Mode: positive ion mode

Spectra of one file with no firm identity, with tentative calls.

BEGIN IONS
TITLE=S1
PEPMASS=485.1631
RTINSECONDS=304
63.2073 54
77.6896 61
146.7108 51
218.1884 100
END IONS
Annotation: Tentative composition C20H30NaO12+. Another ion of the same compound would help confirm this. Some main peaks are unassigned, so the spectrum may be mixed.

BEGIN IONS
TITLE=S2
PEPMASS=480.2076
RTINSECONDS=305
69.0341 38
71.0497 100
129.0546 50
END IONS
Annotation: Composition C20H34NO12+; not identified further. Estimated probability 0.91.
Ranked candidates for C20H30O12 [M+NH4]+: Forsythoside E, CC1OC(OCC2OC(OCCc3ccc(O)c(O)c3)C(O)C(O)C2O)C(O)C(O)C1O 0.28; CC1OC(OCC2OC(Oc3cc(CCO)ccc3O)C(O)C(O)C2O)C(O)C(O)C1O 0.11; CC1OC(OC2C(OCCc3ccc(O)c(O)c3)OC(CO)C(O)C2O)C(O)C(O)C1O 0.05; CC1OC(C2(O)C(O)C(CO)OC(OCCc3ccc(O)c(O)c3)C2O)C(O)C(O)C1O 0.03; not listed 0.53
Peak assignments: 129.0546 C6H9O3+; 71.0497 C4H7O+; 69.0341 C4H5O+

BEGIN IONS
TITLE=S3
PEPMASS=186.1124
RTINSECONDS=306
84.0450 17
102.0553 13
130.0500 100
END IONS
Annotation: Likely formula C9H15NO3 ([M+H]+, ion C9H16NO3+). Estimated probability 0.90.
Peak assignments: 130.0500 C5H8NO3+ loss of C4H8; 102.0553 C4H8NO2+ loss of C5H8O; 84.0450 C4H6NO+

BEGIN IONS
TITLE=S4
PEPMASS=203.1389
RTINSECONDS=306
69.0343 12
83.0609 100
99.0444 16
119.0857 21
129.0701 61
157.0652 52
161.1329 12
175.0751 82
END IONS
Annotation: Tentative composition C9H19N2O3+. Another ion of the same compound would help confirm this. Some main peaks are unassigned, so the spectrum may be mixed.

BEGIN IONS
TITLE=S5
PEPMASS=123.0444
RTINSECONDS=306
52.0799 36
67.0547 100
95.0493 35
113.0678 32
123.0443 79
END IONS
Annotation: Likely formula C7H6O2 ([M+H]+, ion C7H7O2+). Estimated probability 0.73.
Ranked candidates for C7H6O2 [M+H]+: 3-(2-Furanyl)-2-propenal, O=CC=Cc1ccco1 0.13; 3,3a-dihydrocyclopenta[b]furan-2-one, O=C1CC2C=CC=C2O1 0.07; 1-oxaspiro[2.5]octa-5,7-dien-4-one, O=C1C=CC=CC12CO2 0.05; not listed 0.75
Peak assignments: 123.0443 precursor; 95.0493 C6H7O+ loss of CO; 67.0547 C5H7+ loss of C2O2

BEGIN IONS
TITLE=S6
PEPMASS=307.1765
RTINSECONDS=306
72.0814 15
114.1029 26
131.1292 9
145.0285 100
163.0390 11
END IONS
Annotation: [M+H]+ of C15H22N4O3; a weak lead is Feruloyl agmatine, COc1cc(C=CC(=O)NCCCCNC(=N)N)ccc1O or something close to it. Estimated probability 0.62.
Ranked candidates for C15H22N4O3 [M+H]+: Feruloyl agmatine, COc1cc(C=CC(=O)NCCCCNC(=N)N)ccc1O 0.31; COc1cc(C=CC(=O)NC(N)=NCCCCN)ccc1O 0.04; not listed 0.65
Peak assignments: 163.0390 C9H7O3+; 145.0285 C9H5O2+; 131.1292 C5H15N4+; 114.1029 C5H12N3+; 72.0814 C4H10N+

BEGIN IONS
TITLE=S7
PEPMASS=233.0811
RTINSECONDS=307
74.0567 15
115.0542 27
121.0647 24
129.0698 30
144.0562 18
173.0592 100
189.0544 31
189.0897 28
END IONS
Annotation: Tentative composition C13H13O4+. Another ion of the same compound would help confirm this. Estimated probability 0.77.
Peak assignments: 189.0544 C11H9O3+ loss of C2H4O; 173.0592 C11H9O2+ loss of C2H4O2; 144.0562 C10H8O+•; 129.0698 C10H9+; 121.0647 C8H9O+; 115.0542 C9H7+

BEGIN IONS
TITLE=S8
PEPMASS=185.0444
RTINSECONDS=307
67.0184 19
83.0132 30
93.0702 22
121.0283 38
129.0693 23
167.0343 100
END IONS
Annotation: Tentative composition C8H9O5+. Estimated probability 0.87.
Ranked candidates for C8H8O5 [M+H]+: Fomecin A, O=Cc1c(CO)cc(O)c(O)c1O 0.10; not listed 0.90
Peak assignments: 167.0343 C8H7O4+ loss of H2O; 121.0283 C7H5O2+ loss of CH2O2 + H2O; 83.0132 C4H3O2+; 67.0184 C4H3O+
